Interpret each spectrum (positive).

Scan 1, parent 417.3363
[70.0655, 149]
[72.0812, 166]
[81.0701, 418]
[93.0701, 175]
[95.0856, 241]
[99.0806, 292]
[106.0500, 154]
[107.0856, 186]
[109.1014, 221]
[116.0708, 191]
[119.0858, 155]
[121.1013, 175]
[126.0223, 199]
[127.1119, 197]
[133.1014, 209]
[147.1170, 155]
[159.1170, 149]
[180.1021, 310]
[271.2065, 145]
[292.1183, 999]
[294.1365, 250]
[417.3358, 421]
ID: Low-mass fragments fit 159.1170 C12H15+, 147.1170 C11H15+, 133.1014 C10H13+, 127.1119 C8H15O+, 119.0858 C9H11+, 116.0708 C5H10NO2+, 109.1014 C8H13+, 107.0856 C8H11+, 106.0500 C3H8NO3+, 99.0806 C6H11O+, 95.0856 C7H11+, 93.0701 C7H9+, 81.0701 C6H9+, 72.0812 C4H10N+, 70.0655 C4H8N+. Formula: undetermined. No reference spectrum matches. RT 199 s.

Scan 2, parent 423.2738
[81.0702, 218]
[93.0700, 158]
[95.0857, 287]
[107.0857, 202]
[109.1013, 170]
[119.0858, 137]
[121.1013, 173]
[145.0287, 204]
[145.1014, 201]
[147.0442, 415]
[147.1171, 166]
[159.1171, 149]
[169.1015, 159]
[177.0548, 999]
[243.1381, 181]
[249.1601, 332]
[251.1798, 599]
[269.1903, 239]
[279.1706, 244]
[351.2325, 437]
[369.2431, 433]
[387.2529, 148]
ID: Ion formula probably C24H39O6+. RT 199 s.
Peak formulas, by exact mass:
- 81.0702 C6H9+
- 93.0700 C7H9+
- 95.0857 C7H11+
- 107.0857 C8H11+
- 109.1013 C8H13+
- 119.0858 C9H11+
- 145.0287 C9H5O2+
- 145.1014 C11H13+
- 147.0442 C9H7O2+
- 147.1171 C11H15+
- 159.1171 C12H15+
- 169.1015 C13H13+
- 177.0548 C10H9O3+
- 351.2325 C24H31O2+ (loss of H8O4)
- 369.2431 C24H33O3+ (loss of 3 H2O)
- 387.2529 C24H35O4+ (loss of 2 H2O)
Structure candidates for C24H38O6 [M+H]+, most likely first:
- CC(C=CC(=O)O)C1CCC2C3C(O)C(O)C4CC(O)CCC4(C)C3CC(O)C12C 0.22
- none of these 0.78

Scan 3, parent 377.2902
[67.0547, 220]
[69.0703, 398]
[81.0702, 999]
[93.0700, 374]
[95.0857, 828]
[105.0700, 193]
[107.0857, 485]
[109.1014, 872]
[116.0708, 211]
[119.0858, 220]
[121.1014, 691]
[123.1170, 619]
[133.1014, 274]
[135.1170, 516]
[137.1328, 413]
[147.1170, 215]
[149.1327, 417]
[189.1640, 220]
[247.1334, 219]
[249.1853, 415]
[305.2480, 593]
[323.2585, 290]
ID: C20H41O6+; most likely C20H40O6 as [M+H]+. No structure assigned. RT 199 s.
Peak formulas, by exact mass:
- 67.0547 C5H7+
- 69.0703 C5H9+
- 81.0702 C6H9+
- 93.0700 C7H9+
- 95.0857 C7H11+
- 105.0700 C8H9+
- 107.0857 C8H11+
- 109.1014 C8H13+
- 119.0858 C9H11+
- 123.1170 C9H15+
- 133.1014 C10H13+
- 135.1170 C10H15+
- 137.1328 C10H17+
- 147.1170 C11H15+
- 149.1327 C11H17+
- 189.1640 C14H21+ (loss of C6H20O6)
- 305.2480 C20H33O2+ (loss of H8O4)
- 323.2585 C20H35O3+ (loss of 3 H2O)

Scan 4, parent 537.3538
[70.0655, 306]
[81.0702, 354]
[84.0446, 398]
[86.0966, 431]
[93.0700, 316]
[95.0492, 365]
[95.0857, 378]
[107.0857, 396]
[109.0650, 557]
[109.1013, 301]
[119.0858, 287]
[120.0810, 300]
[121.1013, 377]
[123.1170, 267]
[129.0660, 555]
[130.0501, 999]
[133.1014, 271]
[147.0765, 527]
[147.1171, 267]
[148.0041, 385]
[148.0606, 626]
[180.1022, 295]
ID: Likely Gln-CA, CC(CCC(=O)NC(CCC(N)=O)C(=O)O)C1CCC2C3C(O)CC4CC(O)CCC4(C)C3CC(O)C12C or a close isomer (C29H48N2O7, [M+H]+). Class: Steroids and steroid derivatives. This scan alone may not settle the call. RT 199 s.
Peak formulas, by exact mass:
- 70.0655 C4H8N+
- 81.0702 C6H9+
- 84.0446 C4H6NO+
- 86.0966 C5H12N+
- 93.0700 C7H9+
- 95.0492 C6H7O+
- 95.0857 C7H11+
- 107.0857 C8H11+
- 109.0650 C7H9O+
- 109.1013 C8H13+
- 119.0858 C9H11+
- 120.0810 C8H10N+
- 123.1170 C9H15+
- 129.0660 C5H9N2O2+
- 130.0501 C5H8NO3+
- 133.1014 C10H13+
- 147.0765 C5H11N2O3+
- 147.1171 C11H15+
- 148.0606 C5H10NO4+
- 180.1022 C10H14NO2+

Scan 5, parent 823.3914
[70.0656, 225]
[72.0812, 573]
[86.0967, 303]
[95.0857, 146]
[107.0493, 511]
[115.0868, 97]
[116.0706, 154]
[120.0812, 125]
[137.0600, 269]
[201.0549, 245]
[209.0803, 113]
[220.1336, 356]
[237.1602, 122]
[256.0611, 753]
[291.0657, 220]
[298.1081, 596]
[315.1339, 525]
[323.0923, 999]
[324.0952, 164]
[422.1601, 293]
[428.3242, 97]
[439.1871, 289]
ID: Low-mass fragments fit 137.0600 C8H9O2+, 120.0812 C8H10N+, 116.0706 C5H10NO2+, 115.0868 C5H11N2O+, 107.0493 C7H7O+, 95.0857 C7H11+, 86.0967 C5H12N+, 72.0812 C4H10N+, 70.0656 C4H8N+. Formula: undetermined. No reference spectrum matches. RT 200 s.

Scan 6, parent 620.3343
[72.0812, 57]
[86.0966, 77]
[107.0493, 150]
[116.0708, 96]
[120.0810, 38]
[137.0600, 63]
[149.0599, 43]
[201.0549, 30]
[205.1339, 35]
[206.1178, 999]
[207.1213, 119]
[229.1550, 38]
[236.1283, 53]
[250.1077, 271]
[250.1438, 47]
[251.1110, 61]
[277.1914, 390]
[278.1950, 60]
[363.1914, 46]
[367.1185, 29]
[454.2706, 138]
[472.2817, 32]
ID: Ion formula probably C35H46N3O7+. This scan alone may not settle the call. RT 200 s.
Peak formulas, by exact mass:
- 72.0812 C4H10N+
- 86.0966 C5H12N+
- 107.0493 C7H7O+
- 116.0708 C5H10NO2+
- 137.0600 C8H9O2+
- 149.0599 C9H9O2+
- 206.1178 C12H16NO2+
- 236.1283 C13H18NO3+
- 250.1077 C13H16NO4+
- 250.1438 C14H20NO3+
- 277.1914 C16H25N2O2+
- 363.1914 C19H27N2O5+
- 454.2706 C26H36N3O4+ (loss of C9H10O3)

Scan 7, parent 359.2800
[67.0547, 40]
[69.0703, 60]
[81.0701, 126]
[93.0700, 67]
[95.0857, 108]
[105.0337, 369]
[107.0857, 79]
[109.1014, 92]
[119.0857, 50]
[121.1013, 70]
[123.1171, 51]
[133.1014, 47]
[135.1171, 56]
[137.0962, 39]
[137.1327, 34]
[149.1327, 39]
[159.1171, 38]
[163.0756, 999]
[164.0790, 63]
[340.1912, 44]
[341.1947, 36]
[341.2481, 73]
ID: Ion formula probably C20H39O5+. RT 201 s.
Peak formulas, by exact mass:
- 67.0547 C5H7+
- 69.0703 C5H9+
- 81.0701 C6H9+
- 93.0700 C7H9+
- 95.0857 C7H11+
- 105.0337 C7H5O+
- 107.0857 C8H11+
- 109.1014 C8H13+
- 119.0857 C9H11+
- 123.1171 C9H15+
- 133.1014 C10H13+
- 135.1171 C10H15+
- 163.0756 C10H11O2+ (loss of C10H28O3)

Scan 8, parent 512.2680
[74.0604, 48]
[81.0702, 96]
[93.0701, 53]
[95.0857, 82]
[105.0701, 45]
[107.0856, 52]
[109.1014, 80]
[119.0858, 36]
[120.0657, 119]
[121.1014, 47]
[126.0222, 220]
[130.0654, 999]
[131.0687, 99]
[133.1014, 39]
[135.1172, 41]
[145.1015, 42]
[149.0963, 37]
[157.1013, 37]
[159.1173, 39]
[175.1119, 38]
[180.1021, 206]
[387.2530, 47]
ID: C26H42NO7S+; most likely C26H41NO7S as [M+H]+. No structure assigned. This scan alone may not settle the call. RT 201 s.
Peak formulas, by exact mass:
- 74.0604 C3H8NO+
- 81.0702 C6H9+
- 93.0701 C7H9+
- 95.0857 C7H11+
- 105.0701 C8H9+
- 107.0856 C8H11+
- 109.1014 C8H13+
- 120.0657 C4H10NO3+
- 126.0222 C2H8NO3S+
- 130.0654 C9H8N+
- 135.1172 C10H15+
- 145.1015 C11H13+
- 180.1021 C10H14NO2+
- 387.2530 C24H35O4+ (loss of C2H7NO3S)

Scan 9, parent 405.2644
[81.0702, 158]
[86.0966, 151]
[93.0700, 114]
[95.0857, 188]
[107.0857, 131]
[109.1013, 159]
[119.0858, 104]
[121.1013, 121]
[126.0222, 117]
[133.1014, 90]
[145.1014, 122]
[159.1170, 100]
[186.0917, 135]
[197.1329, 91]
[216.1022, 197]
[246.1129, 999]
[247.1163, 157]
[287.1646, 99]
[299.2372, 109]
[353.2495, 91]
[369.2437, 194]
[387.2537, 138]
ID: Mass differences fit H2O to 387.2537, 2 H2O to 369.2437. Low-mass fragments fit 159.1170 C12H15+, 145.1014 C11H13+, 133.1014 C10H13+, 119.0858 C9H11+, 109.1013 C8H13+, 107.0857 C8H11+, 95.0857 C7H11+, 93.0700 C7H9+, 86.0966 C5H12N+, 81.0702 C6H9+. Formula: undetermined. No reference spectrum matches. RT 201 s.

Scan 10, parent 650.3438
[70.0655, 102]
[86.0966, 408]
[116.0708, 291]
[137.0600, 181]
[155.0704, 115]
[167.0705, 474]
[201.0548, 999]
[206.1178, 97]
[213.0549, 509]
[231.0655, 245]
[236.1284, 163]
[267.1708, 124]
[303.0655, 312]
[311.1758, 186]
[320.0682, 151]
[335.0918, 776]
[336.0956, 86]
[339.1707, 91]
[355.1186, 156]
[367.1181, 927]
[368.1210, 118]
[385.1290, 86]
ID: Low-mass fragments fit 167.0705 C9H11O3+, 155.0704 C8H11O3+, 137.0600 C8H9O2+, 116.0708 C5H10NO2+, 86.0966 C5H12N+, 70.0655 C4H8N+. Tentative formulas, best first: C36H48N3O8+, score 0.16. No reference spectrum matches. RT 202 s.

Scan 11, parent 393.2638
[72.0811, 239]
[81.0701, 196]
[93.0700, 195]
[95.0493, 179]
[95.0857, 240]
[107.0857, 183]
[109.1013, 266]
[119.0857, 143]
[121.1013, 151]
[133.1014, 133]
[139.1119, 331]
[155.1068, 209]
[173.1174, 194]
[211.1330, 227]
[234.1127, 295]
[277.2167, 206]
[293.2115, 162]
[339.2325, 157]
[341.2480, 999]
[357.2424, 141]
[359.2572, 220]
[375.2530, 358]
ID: Composition C23H37O5+; not identified further. RT 202 s.
Peak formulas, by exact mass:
- 81.0701 C6H9+
- 93.0700 C7H9+
- 95.0493 C6H7O+
- 95.0857 C7H11+
- 107.0857 C8H11+
- 109.1013 C8H13+
- 119.0857 C9H11+
- 133.1014 C10H13+
- 139.1119 C9H15O+
- 155.1068 C9H15O2+
- 173.1174 C9H17O3+
- 211.1330 C12H19O3+ (loss of C11H18O2)
- 277.2167 C18H29O2+ (loss of C5H8O3)
- 293.2115 C18H29O3+ (loss of C5H8O2)
- 339.2325 C23H31O2+ (loss of 3 H2O)
- 357.2424 C23H33O3+ (loss of 2 H2O)
- 375.2530 C23H35O4+ (loss of H2O)

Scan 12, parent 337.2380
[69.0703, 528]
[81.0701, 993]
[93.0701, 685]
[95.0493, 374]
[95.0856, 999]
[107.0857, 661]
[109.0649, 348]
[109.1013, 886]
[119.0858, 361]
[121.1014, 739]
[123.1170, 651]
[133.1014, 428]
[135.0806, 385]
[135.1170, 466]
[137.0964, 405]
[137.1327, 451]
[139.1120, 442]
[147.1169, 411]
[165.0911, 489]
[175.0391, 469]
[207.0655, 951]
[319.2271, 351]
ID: C20H33O4+; most likely C20H32O4 as [M+H]+. No structure assigned. RT 202 s.
Peak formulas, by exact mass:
- 69.0703 C5H9+
- 81.0701 C6H9+
- 93.0701 C7H9+
- 95.0493 C6H7O+
- 95.0856 C7H11+
- 107.0857 C8H11+
- 109.0649 C7H9O+
- 109.1013 C8H13+
- 119.0858 C9H11+
- 123.1170 C9H15+
- 133.1014 C10H13+
- 135.0806 C9H11O+
- 135.1170 C10H15+
- 137.0964 C9H13O+
- 137.1327 C10H17+
- 139.1120 C9H15O+ (loss of C11H18O3)
- 147.1169 C11H15+ (loss of C9H18O4)
- 165.0911 C10H13O2+ (loss of C10H20O2)
- 319.2271 C20H31O3+ (loss of H2O)

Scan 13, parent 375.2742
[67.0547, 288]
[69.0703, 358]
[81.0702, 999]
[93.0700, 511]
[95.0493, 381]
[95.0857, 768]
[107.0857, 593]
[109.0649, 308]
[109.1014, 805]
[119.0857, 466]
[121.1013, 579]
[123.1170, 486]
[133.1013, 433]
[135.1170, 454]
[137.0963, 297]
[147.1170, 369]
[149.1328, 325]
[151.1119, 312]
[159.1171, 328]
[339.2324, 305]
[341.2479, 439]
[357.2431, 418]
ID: Low-mass fragments fit 159.1171 C12H15+, 151.1119 C10H15O+, 149.1328 C11H17+, 147.1170 C11H15+, 137.0963 C9H13O+, 135.1170 C10H15+, 133.1013 C10H13+, 123.1170 C9H15+, 119.0857 C9H11+, 109.1014 C8H13+, 109.0649 C7H9O+, 107.0857 C8H11+, 95.0857 C7H11+, 95.0493 C6H7O+, 93.0700 C7H9+, 81.0702 C6H9+, 69.0703 C5H9+, 67.0547 C5H7+. Formula: undetermined. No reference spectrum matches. RT 203 s.

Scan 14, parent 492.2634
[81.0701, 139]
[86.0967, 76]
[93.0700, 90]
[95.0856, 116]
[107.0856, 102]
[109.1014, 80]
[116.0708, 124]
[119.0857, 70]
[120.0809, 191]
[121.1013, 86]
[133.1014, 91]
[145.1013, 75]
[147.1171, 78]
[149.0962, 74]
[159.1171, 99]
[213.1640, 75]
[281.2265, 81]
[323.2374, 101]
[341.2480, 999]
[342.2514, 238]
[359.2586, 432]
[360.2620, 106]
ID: C23H42NO8S+; most likely C23H38O8S as [M+NH4]+. No structure assigned. RT 203 s.

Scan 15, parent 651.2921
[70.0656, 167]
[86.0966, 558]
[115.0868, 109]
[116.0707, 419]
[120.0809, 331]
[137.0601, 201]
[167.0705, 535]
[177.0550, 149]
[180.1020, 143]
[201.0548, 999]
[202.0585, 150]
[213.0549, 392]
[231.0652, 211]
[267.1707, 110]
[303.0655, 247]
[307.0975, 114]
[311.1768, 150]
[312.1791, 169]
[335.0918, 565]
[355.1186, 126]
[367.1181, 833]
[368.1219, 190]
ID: Ion formula probably C35H43N2O10+. This scan alone may not settle the call. RT 203 s.
Peak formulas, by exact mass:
- 70.0656 C4H8N+
- 86.0966 C5H12N+
- 115.0868 C5H11N2O+
- 116.0707 C5H10NO2+
- 120.0809 C8H10N+
- 137.0601 C8H9O2+
- 167.0705 C9H11O3+
- 177.0550 C10H9O3+
- 180.1020 C10H14NO2+
- 201.0548 C12H9O3+
- 213.0549 C13H9O3+
- 231.0652 C13H11O4+
- 267.1707 C14H23N2O3+
- 303.0655 C19H11O4+
- 307.0975 C19H15O4+
- 311.1768 C19H23N2O2+
- 335.0918 C20H15O5+
- 355.1186 C20H19O6+
- 367.1181 C21H19O6+

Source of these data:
Species: Mus musculus
Mass spectrometer: Q Exactive
Study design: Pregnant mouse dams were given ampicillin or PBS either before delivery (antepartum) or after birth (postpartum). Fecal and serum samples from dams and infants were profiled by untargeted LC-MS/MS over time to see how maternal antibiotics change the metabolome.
Method: C18 positive mode DDA Q Exactive
Material: feces
Data set: Maternal Infant Mouse Antibiotics
